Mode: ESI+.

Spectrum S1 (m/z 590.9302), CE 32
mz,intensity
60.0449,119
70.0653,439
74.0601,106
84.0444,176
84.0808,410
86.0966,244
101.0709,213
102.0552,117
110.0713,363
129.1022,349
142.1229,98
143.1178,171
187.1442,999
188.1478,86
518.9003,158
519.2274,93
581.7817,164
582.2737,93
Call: By mass alone: 143.1178 C7H15N2O+, 142.1229 C8H16NO+, 129.1022 C6H13N2O+, 110.0713 C5H8N3+, 102.0552 C4H8NO2+, 101.0709 C4H9N2O+, 86.0966 C5H12N+, 84.0808 C5H10N+, 84.0444 C4H6NO+, 74.0601 C3H8NO+, 70.0653 C4H8N+, 60.0449 C2H6NO+. The spectrum may be mixed. Retention time: 3.6 min.

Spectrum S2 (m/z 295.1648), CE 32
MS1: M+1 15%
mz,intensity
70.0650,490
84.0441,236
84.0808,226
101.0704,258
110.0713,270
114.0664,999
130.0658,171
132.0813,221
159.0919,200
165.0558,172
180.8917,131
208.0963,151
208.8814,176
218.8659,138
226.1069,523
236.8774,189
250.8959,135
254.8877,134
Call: By mass alone: 159.0919 C10H11N2+, 132.0813 C9H10N+, 130.0658 C9H8N+, 114.0664 C4H8N3O+, 110.0713 C5H8N3+, 101.0704 C4H9N2O+, 84.0808 C5H10N+, 84.0441 C4H6NO+, 70.0650 C4H8N+. Retention time: 3.6 min.

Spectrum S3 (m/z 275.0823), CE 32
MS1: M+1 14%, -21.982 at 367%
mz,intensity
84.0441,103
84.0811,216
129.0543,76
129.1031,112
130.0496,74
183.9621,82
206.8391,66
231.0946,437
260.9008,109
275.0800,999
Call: By mass alone: 130.0496 C5H8NO3+, 84.0811 C5H10N+, 84.0441 C4H6NO+. Retention time: 3.5 min.

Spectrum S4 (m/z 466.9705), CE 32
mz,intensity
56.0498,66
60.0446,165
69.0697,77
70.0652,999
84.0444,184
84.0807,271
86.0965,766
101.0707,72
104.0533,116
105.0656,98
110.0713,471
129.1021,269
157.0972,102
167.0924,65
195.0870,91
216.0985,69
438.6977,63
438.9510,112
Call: By mass alone: 157.0972 C7H13N2O2+, 129.1021 C6H13N2O+, 110.0713 C5H8N3+, 105.0656 C3H9N2O2+, 101.0707 C4H9N2O+, 86.0965 C5H12N+, 84.0807 C5H10N+, 84.0444 C4H6NO+, 70.0652 C4H8N+, 69.0697 C5H9+, 60.0446 C2H6NO+, 56.0498 C3H6N+. The spectrum may be mixed. Retention time: 3.5 min.

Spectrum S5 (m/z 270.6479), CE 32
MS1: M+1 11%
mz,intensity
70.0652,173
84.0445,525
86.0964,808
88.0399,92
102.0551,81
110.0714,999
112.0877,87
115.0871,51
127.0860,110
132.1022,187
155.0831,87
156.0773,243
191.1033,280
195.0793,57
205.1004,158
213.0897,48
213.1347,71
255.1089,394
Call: By mass alone: 70.0652 C4H8N+. Retention time: 2.9 min.

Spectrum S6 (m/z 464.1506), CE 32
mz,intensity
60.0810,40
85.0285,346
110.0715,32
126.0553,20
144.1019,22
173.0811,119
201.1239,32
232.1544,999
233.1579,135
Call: By mass alone: 173.0811 C8H13O4+, 85.0285 C4H5O2+. Retention time: 3.8 min.

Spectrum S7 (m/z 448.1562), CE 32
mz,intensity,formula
70.0653,926,C4H8N+
84.0443,664,C4H6NO+
84.0809,999,C5H10N+
86.0965,368,C5H12N+
102.0549,541,C4H8NO2+
110.0715,751,C5H8N3+
129.1027,395,C6H13N2O+
130.0491,294,C5H8NO3+
143.1192,230,
148.0603,569,C5H10NO4+
187.1439,788,C9H19N2O2+
211.0705,237,C9H11N2O4+
229.0827,586,C9H13N2O5+
241.0824,298,C10H13N2O5+
257.0756,745,
259.0922,679,C10H15N2O6+
273.1080,348,C11H17N2O6+
277.1023,310,C10H17N2O7+
Call: C17H26N3O11+; most likely C17H25N3O11 as [M+H]+. No structure assigned. This scan alone may not settle the call. The spectrum may be mixed. Retention time: 3.3 min.

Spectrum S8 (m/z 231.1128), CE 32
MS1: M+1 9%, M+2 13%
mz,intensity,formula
70.0650,35,C4H8N+
84.0440,52,C4H6NO+
84.0807,34,C5H10N+
94.0653,98,C6H8N+
107.0731,180,C7H9N+•
108.0811,86,C7H10N+
120.0808,78,C8H10N+
136.9045,49,
144.0810,44,C10H10N+ loss of C3H5NO2
156.0809,260,C11H10N+ loss of C2H5NO2
158.0975,60,C11H12N+ loss of C2H3NO2
170.9149,74,
183.9128,59,
185.1008,104,
187.1230,826,C12H15N2+ loss of CO2
188.9254,73,
216.9193,36,
231.1127,999,C13H15N2O2+ precursor
Call: Best ion formula, uncertain: C13H15N2O2+. Retention time: 3.3 min.

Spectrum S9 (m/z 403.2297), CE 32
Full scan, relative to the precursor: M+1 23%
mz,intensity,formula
70.0653,117,C4H8N+
86.0961,33,C5H12N+
88.0392,54,C3H6NO2+
112.0866,56,C5H10N3+
113.0704,40,C5H9N2O+
115.0859,44,C5H11N2O+
133.0609,29,C4H9N2O3+
158.0582,31,
158.0896,31,
175.1189,200,C6H15N4O2+
255.1081,128,C10H15N4O4+
271.1755,60,
272.1362,60,C10H18N5O4+
273.1198,45,C10H17N4O5+
288.2028,276,C12H26N5O3+
290.1457,512,C10H20N5O5+
386.2027,30,C16H28N5O6+ loss of NH3
403.2296,999,C16H31N6O6+ precursor
Call: [M+H]+ of C16H30N6O6; a weak lead is Asp-Ile-Arg, CCC(C)C(NC(=O)C(N)CC(=O)O)C(=O)NC(CCCN=C(N)N)C(=O)O or something close to it. Class: Polypeptides. Retention time: 3.4 min.

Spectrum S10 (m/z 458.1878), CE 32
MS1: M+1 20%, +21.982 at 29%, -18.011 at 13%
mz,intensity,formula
84.0444,800,C4H6NO+
101.0710,958,C4H9N2O+
102.0549,68,C4H8NO2+
110.0729,70,
129.0659,181,C5H9N2O2+
130.0500,300,C5H8NO3+
148.0606,233,C5H10NO4+
155.0816,471,C7H11N2O2+
183.0765,486,C8H11N2O3+
195.0769,78,C9H11N2O3+
200.1028,249,C8H14N3O3+
213.0880,91,C9H13N2O4+
241.0819,530,C10H13N2O5+
258.1084,394,C10H16N3O5+
259.0923,518,C10H15N2O6+
276.1189,162,C10H18N3O6+
283.1405,128,C12H19N4O4+
311.1349,999,
Call: Best ion formula, uncertain: C18H28N5O9+. Retention time: 3.3 min.

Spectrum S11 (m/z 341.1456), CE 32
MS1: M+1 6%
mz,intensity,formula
84.0445,398,C4H6NO+
84.0808,55,C5H10N+
102.0551,173,C4H8NO2+
110.0720,79,C5H8N3+
126.0921,52,C7H12NO+
129.0672,61,
130.0501,314,C5H8NO3+
167.0804,74,
168.0663,46,C8H10NO3+
195.0796,45,
212.1026,71,C9H14N3O3+
213.0871,999,C9H13N2O4+
223.0707,64,C10H11N2O4+
278.1145,108,C13H16N3O4+ loss of CH5NO2
296.1265,75,
306.1082,272,C14H16N3O5+ loss of H2O + NH3
324.1188,699,C14H18N3O6+ loss of NH3
341.1453,300,C14H21N4O6+ precursor
Call: Best ion formula, uncertain: C14H21N4O6+. Retention time: 2.8 min.
Chance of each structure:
  CC(O)C(NC(=O)C(CCC(N)=O)NC(=O)C1CCC(=O)N1)C(=O)O as [M+H-H2O]+ (in silico): 13%
  CC=C(NC(=O)C(CCC(=O)O)NC(=O)C1CCC(=O)N1)C(N)=O as [M+H]+ (in silico): 5%
  not listed: 82%

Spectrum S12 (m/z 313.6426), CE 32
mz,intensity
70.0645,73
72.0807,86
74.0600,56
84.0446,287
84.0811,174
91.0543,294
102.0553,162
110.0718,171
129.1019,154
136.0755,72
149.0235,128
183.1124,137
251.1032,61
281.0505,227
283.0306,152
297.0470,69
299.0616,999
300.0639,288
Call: By mass alone: 102.0553 C4H8NO2+, 91.0543 C7H7+, 84.0811 C5H10N+, 84.0446 C4H6NO+, 74.0600 C3H8NO+, 72.0807 C4H10N+. Retention time: 2.9 min.

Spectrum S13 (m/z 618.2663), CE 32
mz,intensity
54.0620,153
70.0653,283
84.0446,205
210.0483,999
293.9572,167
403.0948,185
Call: By mass alone: 84.0446 C4H6NO+, 70.0653 C4H8N+. Retention time: 3.4 min.

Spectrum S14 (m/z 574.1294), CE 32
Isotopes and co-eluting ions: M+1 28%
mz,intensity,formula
51.9496,66,
110.0707,83,C5H8N3+
125.0371,71,C3H10O3P+
136.0618,999,C5H6N5+
191.0464,103,C7H12O4P+
209.0553,85,
227.0635,75,
246.7327,68,
302.7881,74,
405.1117,96,
Call: C19H25N7O12P+; most likely C19H24N7O12P as [M+H]+. No structure assigned. Retention time: 3.5 min.
Chance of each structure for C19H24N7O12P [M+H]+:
  Nc1ncnc2c1ncn2C1OC(CO)C(OP(=O)(O)OCC2OC(n3ccc(=O)[nH]c3=O)C(O)C2O)C1O: 46%
  Uridylyladenosine, Nc1ncnc2c1ncn2C1OC(COP(=O)(O)OC2C(CO)OC(n3ccc(=O)[nH]c3=O)C2O)C(O)C1O: 7%
  Nc1ncnc2c1ncn2C1OC(COP(=O)(O)OC2C(O)C(CO)OC2n2ccc(O)nc2=O)C(O)C1O: 4%
  Nc1ncnc2c1ncn2C1OC(CC2(CO)OC(n3ccc(=O)[nH]c3=O)C(O)C2OP(=O)(O)O)C(O)C1O: 3%
  not listed: 40%

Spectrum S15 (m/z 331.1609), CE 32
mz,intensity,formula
70.0647,383,C4H8N+
72.0809,619,C4H10N+
84.0439,827,C4H6NO+
96.0800,292,C6H10N+
102.0545,469,C4H8NO2+
110.0719,493,C5H8N3+
129.1000,298,
152.0708,999,C8H10NO2+
170.0818,373,C8H12NO3+
183.1126,773,C9H15N2O2+
184.9533,444,
202.9626,410,
223.2828,249,
244.1194,406,
302.8450,216,
309.7027,612,
Call: Best ion formula, uncertain: C13H23N4O6+. The call may need more than this one scan. Retention time: 3.8 min.

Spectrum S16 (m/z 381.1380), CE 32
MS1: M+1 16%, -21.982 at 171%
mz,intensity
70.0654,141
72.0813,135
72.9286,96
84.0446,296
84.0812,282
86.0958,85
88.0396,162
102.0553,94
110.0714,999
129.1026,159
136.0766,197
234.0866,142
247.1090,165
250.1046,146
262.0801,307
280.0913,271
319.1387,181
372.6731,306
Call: By mass alone: 129.1026 C6H13N2O+, 110.0714 C5H8N3+, 102.0553 C4H8NO2+, 88.0396 C3H6NO2+, 84.0812 C5H10N+, 84.0446 C4H6NO+, 72.0813 C4H10N+, 70.0654 C4H8N+. Retention time: 2.8 min.

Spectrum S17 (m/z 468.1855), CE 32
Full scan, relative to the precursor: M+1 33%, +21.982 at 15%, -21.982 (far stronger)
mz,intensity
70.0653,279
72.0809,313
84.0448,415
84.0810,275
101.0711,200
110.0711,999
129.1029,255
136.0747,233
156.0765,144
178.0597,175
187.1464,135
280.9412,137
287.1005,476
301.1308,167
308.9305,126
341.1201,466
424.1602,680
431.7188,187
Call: By mass alone: 156.0765 C6H10N3O2+, 129.1029 C6H13N2O+, 110.0711 C5H8N3+, 101.0711 C4H9N2O+, 84.0810 C5H10N+, 84.0448 C4H6NO+, 72.0809 C4H10N+, 70.0653 C4H8N+. Retention time: 3.7 min.

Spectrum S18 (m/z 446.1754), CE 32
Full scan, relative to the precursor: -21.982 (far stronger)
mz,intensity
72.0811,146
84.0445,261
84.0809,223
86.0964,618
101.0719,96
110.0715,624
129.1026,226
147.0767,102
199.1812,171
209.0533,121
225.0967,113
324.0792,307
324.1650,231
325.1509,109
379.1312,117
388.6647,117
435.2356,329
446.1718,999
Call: By mass alone: 147.0767 C5H11N2O3+, 129.1026 C6H13N2O+, 110.0715 C5H8N3+, 86.0964 C5H12N+, 84.0809 C5H10N+, 84.0445 C4H6NO+, 72.0811 C4H10N+. Retention time: 2.9 min.

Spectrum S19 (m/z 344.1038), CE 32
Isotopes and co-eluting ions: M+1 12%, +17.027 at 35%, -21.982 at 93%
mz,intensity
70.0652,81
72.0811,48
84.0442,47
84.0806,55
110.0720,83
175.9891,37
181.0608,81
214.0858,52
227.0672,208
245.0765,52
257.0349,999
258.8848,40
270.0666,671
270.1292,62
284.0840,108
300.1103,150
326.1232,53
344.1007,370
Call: Mass differences fit C2H4O2 to 284.0840. By mass alone: 84.0806 C5H10N+, 70.0652 C4H8N+. Candidate ion formulas, none certain: C15H19N3NaO3S+ (score 0.33, explains 79%). Retention time: 3.2 min.

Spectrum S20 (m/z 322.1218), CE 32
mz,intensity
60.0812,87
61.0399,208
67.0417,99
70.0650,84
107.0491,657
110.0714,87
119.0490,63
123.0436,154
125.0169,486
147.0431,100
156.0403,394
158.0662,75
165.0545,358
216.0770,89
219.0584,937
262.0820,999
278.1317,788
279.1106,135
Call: Mass differences fit CO2 to 278.1317. By mass alone: 110.0714 C5H8N3+, 107.0491 C7H7O+, 70.0650 C4H8N+, 60.0812 C3H10N+. The spectrum may be mixed. Retention time: 3.2 min.

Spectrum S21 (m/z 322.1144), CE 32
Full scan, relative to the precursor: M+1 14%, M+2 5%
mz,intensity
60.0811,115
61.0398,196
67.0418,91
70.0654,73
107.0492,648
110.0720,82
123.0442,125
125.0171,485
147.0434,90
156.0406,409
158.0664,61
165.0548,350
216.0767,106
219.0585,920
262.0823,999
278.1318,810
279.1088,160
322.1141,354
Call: Mass differences fit HNCO to 279.1088. By mass alone: 123.0442 C7H7O2+, 107.0492 C7H7O+, 70.0654 C4H8N+, 60.0811 C3H10N+. Retention time: 3.2 min.

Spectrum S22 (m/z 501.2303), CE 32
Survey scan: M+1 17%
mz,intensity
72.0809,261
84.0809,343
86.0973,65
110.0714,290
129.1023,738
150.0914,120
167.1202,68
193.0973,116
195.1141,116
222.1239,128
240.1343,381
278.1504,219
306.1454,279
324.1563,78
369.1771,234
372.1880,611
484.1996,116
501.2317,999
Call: Mass differences fit C5H7NO3 to 372.1880. By mass alone: 150.0914 C9H12NO+, 129.1023 C6H13N2O+, 110.0714 C5H8N3+, 84.0809 C5H10N+, 72.0809 C4H10N+. Retention time: 2.7 min.

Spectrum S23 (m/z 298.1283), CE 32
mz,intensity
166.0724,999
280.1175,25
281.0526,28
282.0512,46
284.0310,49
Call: Composition C14H20NO6+; not identified further. This scan alone may not settle the call. The spectrum may be mixed. Retention time: 3.5 min.

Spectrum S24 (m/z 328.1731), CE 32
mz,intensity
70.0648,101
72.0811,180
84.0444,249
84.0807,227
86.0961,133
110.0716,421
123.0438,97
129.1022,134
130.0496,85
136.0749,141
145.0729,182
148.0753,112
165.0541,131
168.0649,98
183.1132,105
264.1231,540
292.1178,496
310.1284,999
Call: By mass alone: 130.0496 C5H8NO3+, 129.1022 C6H13N2O+, 123.0438 C7H7O2+, 110.0716 C5H8N3+, 86.0961 C5H12N+, 84.0807 C5H10N+, 84.0444 C4H6NO+, 72.0811 C4H10N+, 70.0648 C4H8N+. The spectrum may be mixed. Retention time: 3.1 min.

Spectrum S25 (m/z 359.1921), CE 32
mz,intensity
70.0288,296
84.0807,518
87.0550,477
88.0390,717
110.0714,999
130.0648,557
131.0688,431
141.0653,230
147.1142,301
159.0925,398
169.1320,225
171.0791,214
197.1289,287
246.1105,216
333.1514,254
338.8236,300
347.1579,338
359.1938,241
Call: By mass alone: 141.0653 C6H9N2O2+, 130.0648 C9H8N+, 110.0714 C5H8N3+, 88.0390 C3H6NO2+, 87.0550 C3H7N2O+, 84.0807 C5H10N+, 70.0288 C3H4NO+. Candidate ion formulas, none certain: C15H27N4O6+ (score 0.19, explains 63%). The spectrum may be mixed. Retention time: 3.6 min.

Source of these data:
Source: Homo sapiens
Instrument: Thermo Q Exactive HF-X Orbitrap
Sample metadata: birth outcome: Live birth; material: seminal plasma; clinical group: normal semen quality; seminal quality: NSQ
Study: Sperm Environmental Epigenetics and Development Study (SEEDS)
